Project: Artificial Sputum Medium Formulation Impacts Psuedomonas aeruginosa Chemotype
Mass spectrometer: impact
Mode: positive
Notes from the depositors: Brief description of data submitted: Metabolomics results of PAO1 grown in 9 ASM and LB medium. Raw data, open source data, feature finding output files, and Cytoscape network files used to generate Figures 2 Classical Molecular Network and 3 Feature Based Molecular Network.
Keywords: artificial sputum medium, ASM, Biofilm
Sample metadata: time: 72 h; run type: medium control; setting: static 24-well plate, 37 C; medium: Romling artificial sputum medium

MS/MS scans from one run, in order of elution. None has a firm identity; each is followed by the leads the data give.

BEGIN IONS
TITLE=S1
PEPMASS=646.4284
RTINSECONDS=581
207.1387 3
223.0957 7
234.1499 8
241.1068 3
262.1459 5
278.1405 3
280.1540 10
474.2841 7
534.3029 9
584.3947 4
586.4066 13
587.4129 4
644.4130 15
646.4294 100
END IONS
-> C35H61NNaO8+; most likely C35H61NO8 as [M+Na]+. No structure assigned. This scan alone may not settle the call. Estimated probability 0.74.
Peaks: m/z 646.4294 precursor | m/z 534.3029 C27H45NNaO8+ | m/z 474.2841 C25H41NNaO6+ | m/z 278.1405 C15H20NO4+ | m/z 241.1068 C12H17O5+ | m/z 234.1499 C14H20NO2+ | m/z 223.0957 C10H16NaO4+ | m/z 207.1387 C13H19O2+

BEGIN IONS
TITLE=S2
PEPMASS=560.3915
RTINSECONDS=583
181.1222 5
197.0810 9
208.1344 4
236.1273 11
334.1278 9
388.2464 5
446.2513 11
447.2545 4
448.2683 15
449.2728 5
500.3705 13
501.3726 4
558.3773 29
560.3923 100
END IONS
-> C31H55NNaO6+; most likely C31H55NO6 as [M+Na]+. No structure assigned. This scan alone may not settle the call. Estimated probability 0.78.
Peaks: m/z 560.3923 precursor | m/z 500.3705 C29H51NNaO4+ (C2H4O2 lost) | m/z 448.2683 C23H39NNaO6+ | m/z 446.2513 C23H37NNaO6+ | m/z 388.2464 C21H35NNaO4+ | m/z 334.1278 C15H21NNaO6+ | m/z 236.1273 C11H19NNaO3+ | m/z 208.1344 C12H18NO2+ | m/z 197.0810 C10H13O4+ | m/z 181.1222 C11H17O2+

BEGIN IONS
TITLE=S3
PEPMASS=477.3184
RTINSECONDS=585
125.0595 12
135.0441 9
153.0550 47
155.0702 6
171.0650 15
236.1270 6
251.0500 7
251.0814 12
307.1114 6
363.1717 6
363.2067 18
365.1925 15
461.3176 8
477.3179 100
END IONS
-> C26H46NaO6+; most likely C26H46O6 as [M+Na]+. No structure assigned. This scan alone may not settle the call. Estimated probability 0.84.
Peaks: m/z 477.3179 precursor | m/z 171.0650 C8H11O4+ | m/z 155.0702 C8H11O3+ | m/z 153.0550 C8H9O3+ | m/z 135.0441 C8H7O2+ | m/z 125.0595 C7H9O2+

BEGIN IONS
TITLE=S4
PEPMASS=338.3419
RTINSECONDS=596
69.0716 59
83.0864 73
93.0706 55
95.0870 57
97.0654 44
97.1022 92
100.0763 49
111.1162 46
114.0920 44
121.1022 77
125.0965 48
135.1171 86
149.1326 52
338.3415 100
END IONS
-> C22H44NO+; most likely C22H43NO as [M+H]+. No structure assigned. Class: Fatty Acyls. Estimated probability 0.95.
Peaks: m/z 338.3415 precursor | m/z 149.1326 C11H17+ | m/z 135.1171 C10H15+ | m/z 125.0965 C8H13O+ | m/z 121.1022 C9H13+ | m/z 114.0920 C6H12NO+ | m/z 111.1162 C8H15+ | m/z 100.0763 C5H10NO+ | m/z 97.1022 C7H13+ | m/z 97.0654 C6H9O+ | m/z 93.0706 C7H9+ | m/z 83.0864 C6H11+

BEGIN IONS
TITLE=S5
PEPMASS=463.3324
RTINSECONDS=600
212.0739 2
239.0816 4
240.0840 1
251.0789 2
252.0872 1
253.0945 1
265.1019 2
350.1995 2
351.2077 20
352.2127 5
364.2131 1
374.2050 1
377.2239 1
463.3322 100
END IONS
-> C30H43N2O2+; most likely C30H42N2O2 as [M+H]+. No structure assigned. Class: Anthracenes. Estimated probability 0.90.
Peaks: m/z 463.3322 precursor | m/z 377.2239 C24H29N2O2+ (C6H14 lost) | m/z 351.2077 C22H27N2O2+ | m/z 350.1995 C22H26N2O2+• | m/z 239.0816 C14H11N2O2+
Ranked candidates for C30H42N2O2 [M+H]+: 1,4-bis(octylamino)anthracene-9,10-dione, CCCCCCCCNc1ccc(NCCCCCCCC)c2c1C(=O)c1ccccc1C2=O, p=0.19 | 1,4-bis(2-ethylhexylamino)anthracene-9,10-dione, CCCCC(CC)CNc1ccc(NCC(CC)CCCC)c2c1C(=O)c1ccccc1C2=O, p=0.13 | 1,5-bis(octylamino)anthracene-9,10-dione, CCCCCCCCNc1cccc2c1C(=O)c1cccc(NCCCCCCCC)c1C2=O, p=0.12 | 1,8-bis(octylamino)anthracene-9,10-dione, CCCCCCCCNc1cccc2c1C(=O)c1c(NCCCCCCCC)cccc1C2=O, p=0.07 | something else, p=0.49

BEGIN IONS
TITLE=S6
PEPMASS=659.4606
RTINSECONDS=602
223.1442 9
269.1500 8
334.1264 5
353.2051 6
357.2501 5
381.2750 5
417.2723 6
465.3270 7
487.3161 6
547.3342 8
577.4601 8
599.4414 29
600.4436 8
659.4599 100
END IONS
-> C36H64N2NaO7+; most likely C36H64N2O7 as [M+Na]+. No structure assigned. Class: Carboxylic acids and derivatives. Estimated probability 0.88.
Peaks: m/z 599.4414 C34H60N2NaO5+ (C2H4O2 lost) | m/z 577.4601 C34H61N2O5+ (C2H3NaO2 lost) | m/z 487.3161 C26H44N2NaO5+ | m/z 417.2723 C22H38N2NaO4+ | m/z 353.2051 C16H30N2NaO5+ | m/z 334.1264 C15H21NNaO6+ | m/z 269.1500 C13H21N2O4+ | m/z 223.1442 C12H19N2O2+

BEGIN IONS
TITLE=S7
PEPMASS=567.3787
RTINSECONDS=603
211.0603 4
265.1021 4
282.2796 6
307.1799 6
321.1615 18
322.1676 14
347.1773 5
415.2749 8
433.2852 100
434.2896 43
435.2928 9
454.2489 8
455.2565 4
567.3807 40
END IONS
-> C34H51N2O5+; most likely C34H50N2O5 as [M+H]+. No structure assigned. Estimated probability 0.79.
Peaks: m/z 567.3807 precursor | m/z 455.2565 C26H35N2O5+ | m/z 433.2852 C28H37N2O2+ | m/z 322.1676 C20H22N2O2+• | m/z 321.1615 C20H21N2O2+ | m/z 282.2796 C18H36NO+ | m/z 265.1021 C21H13+

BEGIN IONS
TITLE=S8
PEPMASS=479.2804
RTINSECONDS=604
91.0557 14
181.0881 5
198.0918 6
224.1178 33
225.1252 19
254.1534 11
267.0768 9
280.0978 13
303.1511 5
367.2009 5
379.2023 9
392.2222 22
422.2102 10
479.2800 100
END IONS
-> C31H35N4O+; most likely C31H34N4O as [M+H]+. No structure assigned.

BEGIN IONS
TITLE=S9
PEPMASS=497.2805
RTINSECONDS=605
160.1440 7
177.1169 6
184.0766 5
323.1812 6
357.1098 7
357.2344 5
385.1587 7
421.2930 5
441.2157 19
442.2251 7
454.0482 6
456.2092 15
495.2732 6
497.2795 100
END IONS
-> Tentative composition C24H41N4O5S+. This scan alone may not settle the call. Estimated probability 0.74.
Peaks: m/z 442.2251 C20H34N4O5S+• | m/z 421.2930 C23H39N3O4+• | m/z 323.1812 C17H27N2O2S+ | m/z 184.0766 C12H10NO+ | m/z 177.1169 C6H17N4S+ | m/z 160.1440 C7H18N3O+

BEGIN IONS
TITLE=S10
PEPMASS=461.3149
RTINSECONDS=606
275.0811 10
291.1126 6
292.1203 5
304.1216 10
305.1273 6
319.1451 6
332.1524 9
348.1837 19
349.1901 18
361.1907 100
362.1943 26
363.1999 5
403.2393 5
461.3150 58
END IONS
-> C30H41N2O2+; most likely C30H40N2O2 as [M+H]+. No structure assigned. Estimated probability 0.79.
Peaks: m/z 461.3150 precursor | m/z 403.2393 C26H31N2O2+ (C4H10 lost) | m/z 361.1907 C23H25N2O2+ | m/z 348.1837 C22H24N2O2+• | m/z 319.1451 C20H19N2O2+ | m/z 291.1126 C18H15N2O2+

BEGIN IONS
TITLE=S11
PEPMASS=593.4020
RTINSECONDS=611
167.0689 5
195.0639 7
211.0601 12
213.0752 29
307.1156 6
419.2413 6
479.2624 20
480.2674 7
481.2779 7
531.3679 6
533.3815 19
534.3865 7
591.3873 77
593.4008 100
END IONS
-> C32H58NaO8+; most likely C32H58O8 as [M+Na]+. No structure assigned.

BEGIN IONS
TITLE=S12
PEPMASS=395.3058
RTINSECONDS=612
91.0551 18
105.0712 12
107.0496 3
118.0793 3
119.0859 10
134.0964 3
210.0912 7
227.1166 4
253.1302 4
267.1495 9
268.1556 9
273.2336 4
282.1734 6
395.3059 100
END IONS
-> Low-mass fragments fit 134.0964 C9H12N+, 119.0859 C9H11+, 107.0496 C7H7O+, 91.0551 C7H7+. No confident formula. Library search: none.

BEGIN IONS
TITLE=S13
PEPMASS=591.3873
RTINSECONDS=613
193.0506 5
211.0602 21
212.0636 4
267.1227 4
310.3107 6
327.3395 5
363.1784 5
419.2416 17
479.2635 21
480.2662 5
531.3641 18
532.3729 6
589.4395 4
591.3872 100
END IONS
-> Tentative composition C32H56NaO8+. Estimated probability 0.54.
Peaks: m/z 591.3872 precursor | m/z 532.3729 C30H53NaO6+• | m/z 479.2635 C24H40NaO8+ | m/z 419.2416 C22H36NaO6+ | m/z 363.1784 C18H28NaO6+ | m/z 267.1227 C14H19O5+ | m/z 211.0602 C10H11O5+ | m/z 193.0506 C10H9O4+

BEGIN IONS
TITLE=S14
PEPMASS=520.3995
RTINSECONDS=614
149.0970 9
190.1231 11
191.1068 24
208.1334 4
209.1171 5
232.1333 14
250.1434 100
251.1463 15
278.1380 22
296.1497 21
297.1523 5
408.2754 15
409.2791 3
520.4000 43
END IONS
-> Tentative formulas, best first: C31H54NO5+, score 0.85. Under C31H54NO5+: fragments: 408.2754 C23H38NO5+, 296.1497 C15H22NO5+, 250.1434 C14H20NO3+, 232.1333 C14H18NO2+, 209.1171 C12H17O3+, 191.1068 C12H15O2+, 190.1231 C12H16NO+, 149.0970 C10H13O+. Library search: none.

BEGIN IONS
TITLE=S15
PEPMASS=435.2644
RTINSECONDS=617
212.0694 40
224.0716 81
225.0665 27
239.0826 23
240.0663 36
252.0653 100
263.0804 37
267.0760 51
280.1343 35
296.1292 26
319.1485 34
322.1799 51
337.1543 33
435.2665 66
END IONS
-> Tentative formulas, best first: C27H35N2O3+, score 0.31. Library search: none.
